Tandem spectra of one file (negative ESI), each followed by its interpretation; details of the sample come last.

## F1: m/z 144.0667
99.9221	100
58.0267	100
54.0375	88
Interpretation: Ion formula C6H10NO3-; adduct and structure open. Much of the strong signal is not assigned to this ion.

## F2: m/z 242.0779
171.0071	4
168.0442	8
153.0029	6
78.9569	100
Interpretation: Ion C7H17NO6P-, likely [M-H]- of C7H18NO6P; structure open. Much of the strong signal is not assigned to this ion.

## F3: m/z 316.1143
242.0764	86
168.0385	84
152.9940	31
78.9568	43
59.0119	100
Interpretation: Ion formula C10H23NO8P-; adduct and structure open. Much of the strong signal is not assigned to this ion.

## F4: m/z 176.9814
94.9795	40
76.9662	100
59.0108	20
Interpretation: Reads as inorganic or metal-containing ion. (p = 0.80).

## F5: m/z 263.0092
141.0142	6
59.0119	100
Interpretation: Reads as salt cluster ion (C6H10O7Na3-). (p = 0.97).

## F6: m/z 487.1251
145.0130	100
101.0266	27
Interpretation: Ion C17H27O16-, likely [M-H]- of C17H28O16; structure open. (p = 0.71).
Annotated peaks: 101.0266 C4H5O3-; 145.0130 C5H5O5-

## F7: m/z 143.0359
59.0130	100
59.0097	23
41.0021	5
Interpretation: Tentative composition C6H7O4-. (p = 0.59).
Annotated peaks: 41.0021 C2HO-; 59.0130 C2H3O2-
Ranked candidates for C6H8O4 [M-H]-: 2,3-dihydroxypent-4-ynyl formate, C#CC(O)C(O)COC=O 12%; none of these 88%

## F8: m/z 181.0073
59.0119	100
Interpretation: Reads as salt cluster ion (C4H7O5Na2-). (p = 0.95).

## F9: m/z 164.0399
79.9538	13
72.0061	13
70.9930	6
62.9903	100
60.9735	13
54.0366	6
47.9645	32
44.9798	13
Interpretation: Tentatively Methionine sulfoxide, C[S+]([O-])CCC(N)C(=O)O (C5H11NO3S, [M-H]-). (p = 0.56).
Annotated peaks: 44.9798 CHS-; 54.0366 C3H4N-; 62.9903 CH3OS-
Ranked candidates for C5H11NO3S [M-H]-: Methionine sulfoxide, C[S+]([O-])CCC(N)C(=O)O 56%; hydroxy-methionine, NC(CCSCO)C(=O)O 17%; none of these 27%

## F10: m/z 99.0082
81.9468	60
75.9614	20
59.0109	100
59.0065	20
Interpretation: Tentative composition C4H3O3-. Much of the strong signal is not assigned to this ion.

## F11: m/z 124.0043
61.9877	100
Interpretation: Tentative composition C5H2NO3-.

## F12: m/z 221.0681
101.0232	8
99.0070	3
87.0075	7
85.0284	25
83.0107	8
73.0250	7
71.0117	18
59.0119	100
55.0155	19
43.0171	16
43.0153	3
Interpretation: Tentative composition C8H13O7-. Much of the strong signal is not assigned to this ion.

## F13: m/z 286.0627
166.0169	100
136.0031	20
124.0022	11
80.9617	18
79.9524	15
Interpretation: Ion C8H16NO8S-, likely [M-H]- of C8H17NO8S; structure open. (p = 0.75).
Ranked candidates for C8H17NO8S [M-H]-: O=S(=O)(O)CCNC1OC(CO)C(O)C(O)C1O 11%; O=CC(NCCS(=O)(=O)O)C(O)C(O)C(O)CO (in silico) 6%; O=C(CNCCS(=O)(=O)O)C(O)C(O)C(O)CO 4%; none of these 79%

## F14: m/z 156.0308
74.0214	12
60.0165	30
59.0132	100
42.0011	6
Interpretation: Tentative composition C6H6NO4-. (p = 0.69).
Annotated peaks: 59.0132 C2H3O2-

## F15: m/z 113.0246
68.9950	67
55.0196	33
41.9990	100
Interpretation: Ion formula C5H5O3-; adduct and structure open. Much of the strong signal is not assigned to this ion.

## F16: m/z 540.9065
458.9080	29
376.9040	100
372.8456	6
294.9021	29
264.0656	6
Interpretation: Reads as inorganic or metal-containing ion. (p = 0.80).

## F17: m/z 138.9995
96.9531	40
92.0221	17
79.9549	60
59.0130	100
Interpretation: Tentative composition C4H4NaO4-. This ion alone may not settle the call. Much of the strong signal is not assigned to this ion.

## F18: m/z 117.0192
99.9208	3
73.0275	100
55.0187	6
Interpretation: Ion formula C4H5O4-; adduct and structure open.

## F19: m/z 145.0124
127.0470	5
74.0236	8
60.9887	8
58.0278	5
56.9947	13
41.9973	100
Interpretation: Ion C5H5O5-, likely [M-H]- of C5H6O5; structure open. Much of the strong signal is not assigned to this ion.
